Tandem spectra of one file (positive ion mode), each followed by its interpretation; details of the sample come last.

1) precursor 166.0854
84.961 : 0.23 | 89.060 : 0.06 | 102.969 : 0.07 | 103.036 : 0.13 | 103.049 : 0.13 | 114.970 : 0.07 | 120.079 : 1.00 "C8H10N+ phenylalanine immonium" | 121.084 : 0.05 | 131.054 : 0.05 | 148.070 : 0.09 | 149.057 : 0.13 "C9H9O2+ (loss of NH3)" | 166.083 : 0.62 "C9H12NO2+ (precursor)".
Call: C9H11NO2, seen as [M+H]+; assigned to Phenylalanine, NC(Cc1ccccc1)C(=O)O. Class: Carboxylic acids and derivatives. A better scan would help confirm this. Confidence 0.90. Retention 1.0 min.
Possible structures for C9H11NO2 [M+H]+ (probability): Phenylalanine, NC(Cc1ccccc1)C(=O)O (0.90); something else (0.10)

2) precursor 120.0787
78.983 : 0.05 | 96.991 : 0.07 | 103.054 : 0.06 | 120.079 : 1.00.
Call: Best ion formula, uncertain: C8H10N+. Retention 1.0 min.

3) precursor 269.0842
116.039 : 0.05 | 117.056 : 0.06 | 118.085 : 0.04 | 123.112 : 0.07 | 134.056 : 0.05 | 135.029 : 0.11 | 136.058 : 0.28 | 137.043 : 0.99 | 150.059 : 0.05 | 152.014 : 0.07 | 152.054 : 1.00 "C4H10NO5+" | 153.037 : 0.13 | 153.059 : 0.11 | 160.906 : 0.05 | 169.062 : 0.07 | 211.116 : 0.09 | 217.100 : 0.06 | 241.051 : 0.06 | 249.989 : 0.05.
Call: [M+H]+ of C10H12N4O5, probably Inosine, O=c1nc[nH]c2c1ncn2C1OC(CO)C(O)C1O. Confidence 0.77. Retention 1.0 min.
Possible structures for C10H12N4O5 [M+H]+ (probability): Inosine, O=c1nc[nH]c2c1ncn2C1OC(CO)C(O)C1O (0.77); Allopurinol riboside, OCC1OC(n2ncc3c(O)ncnc32)C(O)C1O (0.04); something else (0.19)

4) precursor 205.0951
118.063 : 0.05 "C8H8N+ from *c1c[nH]c2ccccc12" | 144.079 : 0.05 "C10H10N+ (loss of CH3NO2)" | 146.058 : 0.25 "C9H8NO+ (loss of C2H5NO)" | 159.089 : 0.06 "C10H11N2+ tryptophan immonium" | 188.069 : 1.00 "C11H10NO2+ (loss of NH3)" | 189.074 : 0.06 | 205.095 : 0.15 "C11H13N2O2+ (precursor)".
Call: [M+H]+ of C11H12N2O2, probably Tryptophan, NC(Cc1c[nH]c2ccccc12)C(=O)O. Confidence 0.84. Retention 2.1 min.
Possible structures for C11H12N2O2 [M+H]+ (probability): Tryptophan, NC(Cc1c[nH]c2ccccc12)C(=O)O (0.84); something else (0.16)

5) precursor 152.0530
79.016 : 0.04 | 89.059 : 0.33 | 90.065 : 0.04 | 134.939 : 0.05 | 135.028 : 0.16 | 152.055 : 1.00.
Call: Best ion formula, uncertain: C4H10NO5+. A better scan would help confirm this. Retention 1.0 min.

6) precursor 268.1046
83.047 : 0.05 | 112.085 : 0.04 "C5H10N3+" | 117.052 : 0.05 | 135.027 : 0.06 | 136.060 : 0.57 | 137.004 : 0.08 | 137.045 : 0.75 "C5H5N4O+" | 138.043 : 0.06 | 152.014 : 0.07 | 152.055 : 1.00 "C5H6N5O+" | 153.038 : 0.05 "C5H5N4O2+" | 153.058 : 0.09 | 165.073 : 0.06 | 201.135 : 0.09 | 233.090 : 0.05 | 249.098 : 0.04 | 268.106 : 0.35.
Call: Likely formula C10H13N5O4 ([M+H]+, ion C10H14N5O4+). Class: Purine nucleosides. Confidence 0.71. Retention 0.9 min.
Possible structures for C10H13N5O4 [M+H]+ (probability): 2'-Deoxyguanosine, N=c1nc(O)c2ncn(C3CC(O)C(CO)O3)c2[nH]1 (0.13); Adenosine, Nc1ncnc2c1ncn2C1OC(CO)C(O)C1O (0.07); Nc1nc(=O)c2ncn(C3OC(CO)CC3O)c2[nH]1 (0.05); Oxetanocin G, N=c1nc(O)c2ncn(C3OC(CO)C3CO)c2[nH]1 (0.03); something else (0.72)

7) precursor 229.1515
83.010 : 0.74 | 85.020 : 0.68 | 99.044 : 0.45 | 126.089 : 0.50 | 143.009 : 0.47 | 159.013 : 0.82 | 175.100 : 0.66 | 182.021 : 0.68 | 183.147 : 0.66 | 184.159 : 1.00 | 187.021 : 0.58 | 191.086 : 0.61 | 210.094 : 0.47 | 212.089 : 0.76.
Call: Best ion formula, uncertain: C11H21N2O3+. A better scan would help confirm this. Much of the strong signal is not assigned to this ion. Retention 1.7 min.

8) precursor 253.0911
100.075 : 0.05 "C5H10NO+" | 117.040 : 0.04 | 120.080 : 0.05 "C8H10N+" | 137.045 : 1.00 "C5H5N4O+" | 138.045 : 0.12 | 190.098 : 0.08.
Call: [M+H]+ of C10H12N4O4; probably Deoxyinosine, O=c1[nH]cnc2c1ncn2C1CC(O)C(CO)O1 or a near isomer. Confidence 0.70. Retention 1.2 min.
Possible structures for C10H12N4O4 [M+H]+ (probability): Deoxyinosine, O=c1[nH]cnc2c1ncn2C1CC(O)C(CO)O1 (0.36); something else (0.64)

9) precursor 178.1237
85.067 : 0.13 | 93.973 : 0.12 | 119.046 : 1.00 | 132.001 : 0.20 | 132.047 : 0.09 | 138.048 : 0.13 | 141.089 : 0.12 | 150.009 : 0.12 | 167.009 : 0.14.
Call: Best ion formula, uncertain: C11H16NO+. A better scan would help confirm this. Retention 1.9 min.

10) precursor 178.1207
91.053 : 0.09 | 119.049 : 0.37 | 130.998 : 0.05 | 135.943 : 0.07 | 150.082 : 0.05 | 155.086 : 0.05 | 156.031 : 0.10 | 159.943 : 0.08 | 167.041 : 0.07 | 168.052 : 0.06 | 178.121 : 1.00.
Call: Best ion formula, uncertain: C11H16NO+. Retention 1.8 min.

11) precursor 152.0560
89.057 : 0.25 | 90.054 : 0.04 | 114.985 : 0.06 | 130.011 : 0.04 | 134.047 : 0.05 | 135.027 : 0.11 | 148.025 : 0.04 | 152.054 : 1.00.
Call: Composition C5H6N5O+; not identified further. A better scan would help confirm this. Retention 0.7 min.

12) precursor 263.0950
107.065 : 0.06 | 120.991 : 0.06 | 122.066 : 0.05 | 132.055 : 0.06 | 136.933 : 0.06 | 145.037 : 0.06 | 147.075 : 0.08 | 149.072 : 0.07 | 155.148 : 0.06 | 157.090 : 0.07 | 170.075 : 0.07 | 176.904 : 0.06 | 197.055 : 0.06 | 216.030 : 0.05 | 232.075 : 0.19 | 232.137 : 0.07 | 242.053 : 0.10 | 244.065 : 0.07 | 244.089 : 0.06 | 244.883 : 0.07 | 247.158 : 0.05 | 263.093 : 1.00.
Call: Composition C12H15N4OS+; not identified further. A better scan would help confirm this. Retention 2.0 min.

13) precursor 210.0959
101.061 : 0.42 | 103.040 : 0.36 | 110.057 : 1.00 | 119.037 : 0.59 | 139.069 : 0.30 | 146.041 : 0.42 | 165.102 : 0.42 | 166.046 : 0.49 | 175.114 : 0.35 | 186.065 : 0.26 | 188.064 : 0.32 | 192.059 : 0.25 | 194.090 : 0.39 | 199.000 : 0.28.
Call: Composition C7H16NO6+; not identified further. A better scan would help confirm this. Retention 1.5 min.

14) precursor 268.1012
119.038 : 0.05 | 135.026 : 0.07 | 136.059 : 0.21 | 137.045 : 0.23 "C5H5N4O+" | 145.998 : 0.04 | 152.055 : 1.00 "C5H6N5O+" | 153.060 : 0.13 | 244.983 : 0.04 | 268.101 : 0.15 "C10H14N5O4+ (precursor)".
Call: Likely formula C10H13N5O4 ([M+H]+, ion C10H14N5O4+). Confidence 0.70. Retention 0.7 min.
Possible structures for C10H13N5O4 [M+H]+ (probability): 2'-Deoxyguanosine, N=c1nc(O)c2ncn(C3CC(O)C(CO)O3)c2[nH]1 (0.20); Oxetanocin G, N=c1nc(O)c2ncn(C3OC(CO)C3CO)c2[nH]1 (0.06); Nc1ncnc2c1N=C[N+]2([O-])C1OC(CO)CC1O (0.04); Nc1nc(=O)c2ncn(C3OC(CO)CC3O)c2[nH]1 (0.04); something else (0.66)

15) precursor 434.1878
125.103 : 0.07 | 128.070 : 0.08 "C6H10NO2+" | 140.066 : 0.19 | 141.101 : 0.08 "C7H13N2O+" | 166.092 : 0.06 | 169.094 : 0.17 "C8H13N2O2+" | 181.008 : 0.06 | 188.033 : 0.08 | 190.036 : 0.06 | 201.125 : 0.10 "C14H17O+" | 210.950 : 0.09 | 216.099 : 0.06 "C13H14NO2+" | 227.164 : 0.08 | 235.079 : 0.06 "C13H15O2S+" | 301.169 : 0.06 | 305.148 : 0.11 "C21H21O2+" | 342.158 : 0.09 | 351.035 : 0.07 | 396.842 : 0.07 | 411.708 : 0.07 | 416.167 : 0.11 | 434.190 : 1.00 "C25H28N3O2S+ (precursor)".
Call: [M+H]+ of C25H27N3O2S; best candidate, uncertain: Brexpiprazole, O=c1ccc2ccc(OCCCCN3CCN(c4cccc5sccc45)CC3)cc2[nH]1. Confidence 0.56. Retention 1.6 min.
Possible structures for C25H27N3O2S [M+H]+ (probability): Brexpiprazole, O=c1ccc2ccc(OCCCCN3CCN(c4cccc5sccc45)CC3)cc2[nH]1 (0.56); something else (0.44)

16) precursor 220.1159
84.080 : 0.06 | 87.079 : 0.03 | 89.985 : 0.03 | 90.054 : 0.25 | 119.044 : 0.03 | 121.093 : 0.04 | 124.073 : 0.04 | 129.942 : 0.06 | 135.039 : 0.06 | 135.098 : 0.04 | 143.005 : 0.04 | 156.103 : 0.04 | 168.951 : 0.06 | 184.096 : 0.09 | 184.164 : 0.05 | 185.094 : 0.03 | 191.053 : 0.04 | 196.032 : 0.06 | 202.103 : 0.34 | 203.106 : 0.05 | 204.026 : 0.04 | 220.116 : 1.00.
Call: Likely formula C9H17NO5 ([M+H]+, ion C9H18NO5+). Retention 1.6 min.

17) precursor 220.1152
113.032 : 0.09 | 147.000 : 0.08 | 148.060 : 0.39 "C6H6N5+ (loss of C4H8O)" | 150.051 : 0.07 | 159.045 : 0.07 | 163.042 : 0.05 | 175.089 : 0.06 | 189.041 : 0.05 | 197.933 : 0.06 | 202.104 : 0.07 | 220.117 : 1.00 "C10H14N5O+ (precursor)".
Call: Likely formula C10H13N5O ([M+H]+, ion C10H14N5O+). Class: Imidazopyrimidines. A better scan would help confirm this. Confidence 0.81. Retention 0.8 min.
Possible structures for C10H13N5O [M+H]+ (probability): Zeatin, CC(=CCNc1nc[nH]c2ncnc1-2)CO (0.35); something else (0.65)

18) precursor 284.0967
89.058 : 0.05 | 99.116 : 0.06 | 123.113 : 0.07 | 136.011 : 0.06 | 152.032 : 0.06 | 152.054 : 1.00 | 153.036 : 0.10 | 156.006 : 0.08 | 165.065 : 0.08 "C8H9N2O2+" | 167.986 : 0.04 | 168.077 : 0.07 | 177.120 : 0.10 | 213.085 : 0.06 "C9H13N2O4+ (loss of CHN3O)" | 217.105 : 0.05 | 221.038 : 0.05 | 238.898 : 0.05 | 240.122 : 0.05 | 251.106 : 0.08 | 252.053 : 0.05 | 257.043 : 0.05 | 284.093 : 0.06.
Call: Likely formula C10H13N5O5 ([M+H]+, ion C10H14N5O5+). Confidence 0.76. Retention 1.0 min.
Possible structures for C10H13N5O5 [M+H]+ (probability): 7-beta-Ribofuranosylguanine, Nc1nc2ncn(C3OC(CO)C(O)C3O)c2c(=O)[nH]1 (0.06); Guanosine, Nc1nc2c(ncn2C2OC(CO)C(O)C2O)c(=O)[nH]1 (0.05); something else (0.89)

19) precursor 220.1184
77.036 : 0.08 "C6H5+" | 88.954 : 0.05 | 113.961 : 0.09 | 116.975 : 0.05 | 117.052 : 0.09 | 130.063 : 0.12 | 148.062 : 0.63 | 157.075 : 0.08 | 170.962 : 0.07 | 177.016 : 0.06 | 177.044 : 0.05 | 200.980 : 0.05 | 204.931 : 0.09 | 220.117 : 1.00 "C10H14N5O+ (precursor)".
Call: Likely formula C10H13N5O ([M+H]+, ion C10H14N5O+). Class: Imidazopyrimidines. A better scan would help confirm this. Confidence 0.83. Retention 0.8 min.
Possible structures for C10H13N5O [M+H]+ (probability): Zeatin, CC(=CCNc1nc[nH]c2ncnc1-2)CO (0.35); something else (0.65)

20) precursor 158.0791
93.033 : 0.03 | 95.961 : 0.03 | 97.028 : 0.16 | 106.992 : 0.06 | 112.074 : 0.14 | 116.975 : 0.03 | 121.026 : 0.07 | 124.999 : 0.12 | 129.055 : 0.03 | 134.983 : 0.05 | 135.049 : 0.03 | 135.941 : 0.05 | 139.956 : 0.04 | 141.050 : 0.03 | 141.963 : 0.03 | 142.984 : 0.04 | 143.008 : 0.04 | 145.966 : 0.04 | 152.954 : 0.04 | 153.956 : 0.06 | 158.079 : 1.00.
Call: Composition C7H12NO3+; not identified further. A better scan would help confirm this. Retention 1.3 min.

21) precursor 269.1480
97.025 : 0.05 | 101.057 : 0.06 "C5H9O2+" | 116.038 : 0.07 | 116.071 : 0.04 "C5H10NO2+" | 129.099 : 0.08 | 137.066 : 0.05 | 148.055 : 0.05 | 156.069 : 0.04 | 168.048 : 0.05 | 169.095 : 0.28 "C8H13N2O2+" | 175.095 : 0.05 "C8H15O4+ (loss of C5H6N2)" | 187.074 : 0.08 "C12H11O2+ (loss of CH10N2O2)" | 189.077 : 0.04 | 191.082 : 0.05 "C10H11N2O2+ (loss of C3H10O2)" | 198.142 : 0.05 | 209.058 : 0.05 | 226.091 : 0.07 | 245.181 : 0.05 | 247.087 : 0.04 | 251.098 : 0.09 | 252.126 : 0.06 | 269.149 : 1.00 "C13H21N2O4+ (precursor)".
Call: Best ion formula, uncertain: C13H21N2O4+. Another ion of the same compound would help confirm this. Confidence 0.59. Retention 2.0 min.

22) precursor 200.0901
93.071 : 0.07 | 97.065 : 0.07 "C6H9O+" | 106.994 : 0.18 | 111.075 : 0.08 | 114.967 : 0.13 | 115.054 : 0.06 | 136.073 : 0.09 | 137.062 : 0.27 | 138.062 : 0.08 | 158.953 : 0.06 | 165.055 : 0.25 "C9H9O3+ (loss of H2O + NH3)" | 166.060 : 0.10 | 176.973 : 0.11 | 177.068 : 0.05 | 183.063 : 0.61 "C9H11O4+ (loss of NH3)" | 200.088 : 1.00 "C9H14NO4+ (precursor)".
Call: Best ion formula, uncertain: C9H14NO4+. Confidence 0.65. Retention 2.1 min.

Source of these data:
Source: Homo sapiens
MS platform: maXis
Study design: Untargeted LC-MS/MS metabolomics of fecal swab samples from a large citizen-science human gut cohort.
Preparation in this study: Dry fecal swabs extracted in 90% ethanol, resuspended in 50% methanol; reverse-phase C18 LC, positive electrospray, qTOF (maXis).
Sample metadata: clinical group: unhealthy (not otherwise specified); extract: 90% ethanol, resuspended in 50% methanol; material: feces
Project: AmericanGut3K dataset
